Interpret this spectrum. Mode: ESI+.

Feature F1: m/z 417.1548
{"masses": [70.0655, 72.0811, 73.0650, 86.0967, 87.0441, 89.0598, 90.0633, 99.0440, 107.0702, 123.0440, 131.0700, 133.0860, 134.0893, 147.0441, 151.0392, 163.0392, 167.0706, 173.0596, 177.0546, 177.1126, 178.1155, 181.0500, 194.0228, 215.0608, 221.1378, 229.0864, 242.7332, 247.0966, 261.0649, 265.1062, 265.8948, 285.0767, 371.2280, 372.2314, 381.1327, 398.1821], "heights": [2, 1, 1, 2, 5, 100, 5, 2, 2, 21, 2, 63, 6, 2, 7, 2, 12, 2, 2, 19, 2, 4, 1, 2, 2, 6, 1, 14, 7, 10, 1, 2, 16, 6, 2, 1], "ion": ["", "", "", "", "C4H7O2+", "C4H9O2+", "", "", "", "C7H7O2+", "", "", "", "", "C8H7O3+", "", "C9H11O3+", "", "", "C8H17O4+", "", "C9H9O4+", "", "", "", "C14H13O3+ (C8H12O5 lost)", "", "C14H15O4+ (C8H10O4 lost)", "", "C14H17O5+ (C8H8O3 lost)", "", "", "", "", "", ""]}
Annotation: Likely formula C22H24O8 ([M+H]+, ion C22H25O8+). (p = 0.81). RT = 2.4 min

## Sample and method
Sample origin: Homo sapiens
Mass spectrometer: Q Exactive
Swab type: S3
Method: C18 RP-UHPLC Q Exactive positive
Material: feces
Extract: 90% methanol
Study: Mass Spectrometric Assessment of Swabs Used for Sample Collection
Tags: Swab, metabolomics, GNPS, feces
